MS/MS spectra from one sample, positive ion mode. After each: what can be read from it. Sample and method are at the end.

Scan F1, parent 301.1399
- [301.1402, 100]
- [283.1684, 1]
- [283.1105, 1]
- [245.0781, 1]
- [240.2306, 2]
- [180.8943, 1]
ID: Tentative composition C16H22NaO4+. RT 35.9 min.

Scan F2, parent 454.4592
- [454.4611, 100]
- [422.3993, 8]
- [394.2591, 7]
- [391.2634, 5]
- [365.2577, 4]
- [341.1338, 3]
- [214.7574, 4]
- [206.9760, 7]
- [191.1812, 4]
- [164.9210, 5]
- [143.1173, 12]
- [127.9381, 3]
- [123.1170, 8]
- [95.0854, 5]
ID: Tentative composition C29H60NO2+. This scan alone may not settle the call. RT 40.1 min.

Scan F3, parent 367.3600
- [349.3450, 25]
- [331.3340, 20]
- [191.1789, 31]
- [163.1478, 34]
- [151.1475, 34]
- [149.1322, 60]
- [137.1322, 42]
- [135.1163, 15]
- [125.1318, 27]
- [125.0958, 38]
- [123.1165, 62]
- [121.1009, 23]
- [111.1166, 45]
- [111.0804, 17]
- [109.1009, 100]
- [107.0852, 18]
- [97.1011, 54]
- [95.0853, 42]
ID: By mass alone: 163.1478 C12H19+, 151.1475 C11H19+, 149.1322 C11H17+, 137.1322 C10H17+, 135.1163 C10H15+, 125.1318 C9H17+, 125.0958 C8H13O+, 123.1165 C9H15+, 121.1009 C9H13+, 111.1166 C8H15+, 111.0804 C7H11O+, 109.1009 C8H13+, 107.0852 C8H11+, 97.1011 C7H13+, 95.0853 C7H11+. RT 37.8 min.

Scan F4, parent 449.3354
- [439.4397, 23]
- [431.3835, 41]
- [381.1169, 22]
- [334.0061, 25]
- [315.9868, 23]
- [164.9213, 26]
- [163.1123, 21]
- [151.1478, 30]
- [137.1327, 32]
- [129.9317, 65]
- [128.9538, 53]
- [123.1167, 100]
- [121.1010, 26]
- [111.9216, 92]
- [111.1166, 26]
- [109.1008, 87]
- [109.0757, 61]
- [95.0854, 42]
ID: Tentative composition C26H45N2O4+. RT 39.9 min.

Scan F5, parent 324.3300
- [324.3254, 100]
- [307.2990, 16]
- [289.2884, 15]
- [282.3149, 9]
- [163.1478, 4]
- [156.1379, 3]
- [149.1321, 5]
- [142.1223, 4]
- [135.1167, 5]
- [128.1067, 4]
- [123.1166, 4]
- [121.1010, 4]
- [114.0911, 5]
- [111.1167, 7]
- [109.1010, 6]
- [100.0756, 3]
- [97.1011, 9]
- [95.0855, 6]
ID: By mass alone: 123.1166 C9H15+, 121.1010 C9H13+, 114.0911 C6H12NO+, 111.1167 C8H15+, 109.1010 C8H13+, 100.0756 C5H10NO+, 97.1011 C7H13+, 95.0855 C7H11+. RT 35.7 min.

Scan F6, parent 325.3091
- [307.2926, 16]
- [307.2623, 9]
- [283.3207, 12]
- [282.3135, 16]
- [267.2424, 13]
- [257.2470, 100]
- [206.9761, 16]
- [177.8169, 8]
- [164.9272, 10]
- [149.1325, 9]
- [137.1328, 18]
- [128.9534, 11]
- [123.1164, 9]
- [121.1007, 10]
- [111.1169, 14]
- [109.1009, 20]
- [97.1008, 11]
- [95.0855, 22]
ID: Tentative composition C21H41O2+. Estimated probability 0.67. RT 36.6 min.
Fragment ions: m/z 95.0855 C7H11+; m/z 97.1008 C7H13+; m/z 109.1009 C8H13+; m/z 111.1169 C8H15+; m/z 121.1007 C9H13+; m/z 123.1164 C9H15+; m/z 137.1328 C10H17+; m/z 149.1325 C11H17+; m/z 257.2470 C16H33O2+ (loss of C5H8)

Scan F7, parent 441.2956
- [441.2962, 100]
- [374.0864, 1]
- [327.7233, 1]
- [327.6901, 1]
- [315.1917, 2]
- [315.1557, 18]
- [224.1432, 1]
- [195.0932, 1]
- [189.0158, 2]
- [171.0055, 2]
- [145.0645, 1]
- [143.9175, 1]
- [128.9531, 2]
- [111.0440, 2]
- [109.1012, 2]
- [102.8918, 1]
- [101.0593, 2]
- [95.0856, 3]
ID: Ion C26H42NaO4+, likely [M+Na]+ of C26H42O4; structure open. Estimated probability 0.78. RT 40.3 min.
Fragment ions: m/z 95.0856 C7H11+; m/z 101.0593 C5H9O2+; m/z 109.1012 C8H13+; m/z 111.0440 C6H7O2+; m/z 145.0645 C10H9O+; m/z 189.0158 C8H6NaO4+; m/z 315.1557 C17H24NaO4+; m/z 315.1917 C18H28NaO3+; m/z 441.2962 C26H42NaO4+ precursor
Candidates for C26H42O4 [M+Na]+, with the chance of each: 33% Diisononyl phthalate, CC(C)CCCCCCOC(=O)c1ccccc1C(=O)OCCCCCCC(C)C; 5% Bis(3,5,5-trimethylhexyl) phthalate, CC(CCOC(=O)c1ccccc1C(=O)OCCC(C)CC(C)(C)C)CC(C)(C)C; 4% Di(2,6-dimethyl-4-heptyl) phthalate, CC(C)CC(CC(C)C)OC(=O)c1ccccc1C(=O)OC(CC(C)C)CC(C)C; 58% something else

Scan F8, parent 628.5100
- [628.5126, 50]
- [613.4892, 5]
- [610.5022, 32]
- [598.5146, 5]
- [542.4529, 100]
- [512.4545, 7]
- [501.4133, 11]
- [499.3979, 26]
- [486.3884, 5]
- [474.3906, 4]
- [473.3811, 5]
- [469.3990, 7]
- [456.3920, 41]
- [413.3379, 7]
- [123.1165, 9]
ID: Neutral losses: H2O to 610.5022. By mass alone: 123.1165 C9H15+. RT 36.8 min.

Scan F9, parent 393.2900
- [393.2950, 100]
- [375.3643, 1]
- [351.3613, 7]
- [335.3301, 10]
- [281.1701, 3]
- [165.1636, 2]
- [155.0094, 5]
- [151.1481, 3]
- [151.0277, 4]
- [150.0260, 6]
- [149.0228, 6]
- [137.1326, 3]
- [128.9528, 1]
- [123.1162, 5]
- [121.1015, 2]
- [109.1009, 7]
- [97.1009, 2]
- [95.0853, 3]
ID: By mass alone: 165.1636 C12H21+, 151.1481 C11H19+, 137.1326 C10H17+, 123.1162 C9H15+, 121.1015 C9H13+, 109.1009 C8H13+, 97.1009 C7H13+, 95.0853 C7H11+. RT 35.6 min.

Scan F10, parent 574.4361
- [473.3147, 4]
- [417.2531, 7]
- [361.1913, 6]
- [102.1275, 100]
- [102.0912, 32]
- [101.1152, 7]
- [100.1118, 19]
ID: By mass alone: 102.1275 C6H16N+, 102.0912 C5H12NO+, 100.1118 C6H14N+. Formula candidates: C35H61NO3P+, score 0.18. RT 39.2 min.

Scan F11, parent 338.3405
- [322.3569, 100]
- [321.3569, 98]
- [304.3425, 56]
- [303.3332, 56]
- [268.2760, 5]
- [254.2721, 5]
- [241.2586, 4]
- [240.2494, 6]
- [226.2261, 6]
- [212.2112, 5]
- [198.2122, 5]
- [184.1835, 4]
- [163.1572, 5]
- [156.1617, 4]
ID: Tentative composition C22H44NO+. This scan alone may not settle the call. Much of the strong signal is not assigned to this ion. RT 39.7 min.

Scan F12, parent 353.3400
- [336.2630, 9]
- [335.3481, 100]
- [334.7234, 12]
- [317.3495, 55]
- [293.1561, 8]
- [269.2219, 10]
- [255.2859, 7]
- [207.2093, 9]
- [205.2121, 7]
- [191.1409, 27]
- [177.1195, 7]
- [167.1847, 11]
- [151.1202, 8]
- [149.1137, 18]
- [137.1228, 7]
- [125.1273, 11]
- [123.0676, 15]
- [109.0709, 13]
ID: The ion is C23H45O2+. This scan alone may not settle the call. Much of the strong signal is not assigned to this ion. RT 36.0 min.

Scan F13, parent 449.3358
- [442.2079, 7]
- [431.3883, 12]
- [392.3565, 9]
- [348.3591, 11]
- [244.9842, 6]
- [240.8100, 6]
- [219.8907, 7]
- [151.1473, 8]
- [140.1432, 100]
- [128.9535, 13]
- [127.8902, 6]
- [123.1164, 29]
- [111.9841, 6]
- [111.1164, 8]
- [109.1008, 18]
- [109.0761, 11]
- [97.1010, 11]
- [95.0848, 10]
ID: Tentative composition C26H45N2O4+. This scan alone may not settle the call. Estimated probability 0.73. RT 38.7 min.
Fragment ions: m/z 95.0848 C7H11+; m/z 97.1010 C7H13+; m/z 109.0761 C6H9N2+; m/z 109.1008 C8H13+; m/z 111.1164 C8H15+; m/z 123.1164 C9H15+; m/z 140.1432 C9H18N+; m/z 151.1473 C11H19+

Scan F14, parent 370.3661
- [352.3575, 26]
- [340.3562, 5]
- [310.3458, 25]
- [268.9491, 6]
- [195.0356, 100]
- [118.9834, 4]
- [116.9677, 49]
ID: Tentative composition C23H48NO2+. This scan alone may not settle the call. Much of the strong signal is not assigned to this ion. RT 38.9 min.

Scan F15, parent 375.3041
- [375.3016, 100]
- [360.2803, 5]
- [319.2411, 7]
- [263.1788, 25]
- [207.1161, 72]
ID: Tentative composition C28H39+. Estimated probability 0.75. RT 37.9 min.
Fragment ions: m/z 207.1161 C16H15+; m/z 263.1788 C20H23+; m/z 319.2411 C24H31+ (loss of C4H8); m/z 375.3016 C28H39+ precursor

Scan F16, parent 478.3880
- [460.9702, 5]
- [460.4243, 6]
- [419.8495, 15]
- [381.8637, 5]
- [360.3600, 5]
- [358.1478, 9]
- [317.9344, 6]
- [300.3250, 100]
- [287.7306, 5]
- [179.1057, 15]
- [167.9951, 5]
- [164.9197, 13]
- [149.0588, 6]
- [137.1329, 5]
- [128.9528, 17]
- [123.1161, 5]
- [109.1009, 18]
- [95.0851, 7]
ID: Tentative composition C29H52NO4+. Estimated probability 0.65. RT 38.7 min.
Fragment ions: m/z 95.0851 C7H11+; m/z 109.1009 C8H13+; m/z 123.1161 C9H15+; m/z 137.1329 C10H17+; m/z 149.0588 C9H9O2+; m/z 179.1057 C11H15O2+; m/z 300.3250 C19H42NO+; m/z 360.3600 C25H46N+

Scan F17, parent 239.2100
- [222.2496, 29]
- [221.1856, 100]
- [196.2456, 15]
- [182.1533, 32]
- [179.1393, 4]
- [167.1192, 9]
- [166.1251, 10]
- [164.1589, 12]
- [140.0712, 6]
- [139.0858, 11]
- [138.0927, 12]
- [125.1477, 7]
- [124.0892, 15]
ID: The ion is C14H27N2O+. This scan alone may not settle the call. Much of the strong signal is not assigned to this ion. RT 39.6 min.

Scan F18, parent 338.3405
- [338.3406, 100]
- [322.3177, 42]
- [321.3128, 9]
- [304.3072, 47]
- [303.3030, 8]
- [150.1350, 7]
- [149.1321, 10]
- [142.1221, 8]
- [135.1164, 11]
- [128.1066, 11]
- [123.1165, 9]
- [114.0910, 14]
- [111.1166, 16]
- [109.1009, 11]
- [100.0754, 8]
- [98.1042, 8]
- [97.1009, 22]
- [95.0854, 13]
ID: The ion is C22H44NO+. Estimated probability 0.92. RT 39.7 min.
Fragment ions: m/z 95.0854 C7H11+; m/z 97.1009 C7H13+; m/z 100.0754 C5H10NO+; m/z 109.1009 C8H13+; m/z 111.1166 C8H15+; m/z 114.0910 C6H12NO+; m/z 123.1165 C9H15+; m/z 128.1066 C7H14NO+; m/z 135.1164 C10H15+; m/z 142.1221 C8H16NO+; m/z 149.1321 C11H17+; m/z 303.3030 C22H39+ (loss of H2O + NH3); m/z 338.3406 C22H44NO+ precursor

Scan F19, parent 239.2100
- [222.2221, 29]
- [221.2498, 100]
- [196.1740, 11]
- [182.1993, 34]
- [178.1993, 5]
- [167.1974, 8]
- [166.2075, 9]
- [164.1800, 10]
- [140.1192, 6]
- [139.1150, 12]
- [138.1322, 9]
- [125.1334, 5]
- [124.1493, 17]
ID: The ion is C14H27N2O+. This scan alone may not settle the call. Much of the strong signal is not assigned to this ion. RT 38.5 min.

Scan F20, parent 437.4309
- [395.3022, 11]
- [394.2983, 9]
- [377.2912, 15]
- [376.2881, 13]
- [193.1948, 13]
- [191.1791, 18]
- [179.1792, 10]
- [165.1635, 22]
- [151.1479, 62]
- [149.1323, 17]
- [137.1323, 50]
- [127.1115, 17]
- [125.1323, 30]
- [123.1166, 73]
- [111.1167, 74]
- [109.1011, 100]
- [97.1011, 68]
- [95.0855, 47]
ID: Ion C29H57O2+, likely [M+H]+ of C29H56O2; structure open. Estimated probability 0.86. RT 40.0 min.
Fragment ions: m/z 95.0855 C7H11+; m/z 97.1011 C7H13+; m/z 109.1011 C8H13+; m/z 111.1167 C8H15+; m/z 123.1166 C9H15+; m/z 125.1323 C9H17+; m/z 127.1115 C8H15O+; m/z 137.1323 C10H17+; m/z 149.1323 C11H17+; m/z 151.1479 C11H19+; m/z 165.1635 C12H21+; m/z 179.1792 C13H23+; m/z 191.1791 C14H23+; m/z 193.1948 C14H25+

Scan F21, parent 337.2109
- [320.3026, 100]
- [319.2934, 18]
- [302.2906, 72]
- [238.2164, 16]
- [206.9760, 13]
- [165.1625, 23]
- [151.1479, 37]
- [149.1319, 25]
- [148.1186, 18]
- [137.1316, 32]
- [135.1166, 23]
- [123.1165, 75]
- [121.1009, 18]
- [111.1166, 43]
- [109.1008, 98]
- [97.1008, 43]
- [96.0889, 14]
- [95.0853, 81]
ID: By mass alone: 151.1479 C11H19+, 149.1319 C11H17+, 137.1316 C10H17+, 135.1166 C10H15+, 123.1165 C9H15+, 121.1009 C9H13+, 111.1166 C8H15+, 109.1008 C8H13+, 97.1008 C7H13+, 95.0853 C7H11+. RT 37.7 min.

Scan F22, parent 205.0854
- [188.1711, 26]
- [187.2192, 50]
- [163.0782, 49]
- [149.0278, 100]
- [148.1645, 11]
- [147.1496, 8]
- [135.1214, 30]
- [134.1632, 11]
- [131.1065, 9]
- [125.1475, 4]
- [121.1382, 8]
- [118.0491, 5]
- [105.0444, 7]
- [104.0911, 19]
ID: By mass alone: 131.1065 C7H15O2+. RT 39.5 min.

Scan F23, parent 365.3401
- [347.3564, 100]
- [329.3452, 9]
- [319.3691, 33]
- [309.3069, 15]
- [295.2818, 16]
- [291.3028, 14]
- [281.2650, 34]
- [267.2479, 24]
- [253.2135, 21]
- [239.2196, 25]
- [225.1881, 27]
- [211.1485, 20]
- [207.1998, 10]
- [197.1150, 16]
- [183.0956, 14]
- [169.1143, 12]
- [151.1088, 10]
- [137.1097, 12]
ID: The ion is C24H45O2+. This scan alone may not settle the call. Much of the strong signal is not assigned to this ion. RT 38.7 min.

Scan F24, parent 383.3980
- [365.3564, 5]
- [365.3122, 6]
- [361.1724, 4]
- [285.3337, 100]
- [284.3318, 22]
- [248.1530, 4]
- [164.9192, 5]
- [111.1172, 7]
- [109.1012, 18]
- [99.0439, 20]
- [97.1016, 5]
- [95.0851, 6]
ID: By mass alone: 111.1172 C8H15+, 109.1012 C8H13+, 99.0439 C5H7O2+, 95.0851 C7H11+. RT 40.0 min.

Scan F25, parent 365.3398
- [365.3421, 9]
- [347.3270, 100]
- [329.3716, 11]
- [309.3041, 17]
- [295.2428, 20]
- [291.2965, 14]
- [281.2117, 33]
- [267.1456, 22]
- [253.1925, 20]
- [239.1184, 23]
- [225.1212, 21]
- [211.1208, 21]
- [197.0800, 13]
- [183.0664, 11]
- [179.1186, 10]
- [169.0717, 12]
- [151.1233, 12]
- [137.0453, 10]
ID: The ion is C24H45O2+. This scan alone may not settle the call. Much of the strong signal is not assigned to this ion. RT 37.6 min.

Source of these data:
Sample origin: Homo sapiens
MS platform: LTQ Orbitrap Velos
Study design: Primary human airway epithelial cells were infected with icMERS-CoV or mock-infected and collected over a time course (0 to 48 h) for lipidomics. The design allows comparison of infected versus mock cells at matched time points.
Treatment: mock infection
Extract: MPLEx chloroform/methanol, organic phase
Material: primary human airway epithelial cells
Method: lipidomics, positive mode, LTQ Orbitrap Velos, HSS T3 column
Time: 48 h
Dataset: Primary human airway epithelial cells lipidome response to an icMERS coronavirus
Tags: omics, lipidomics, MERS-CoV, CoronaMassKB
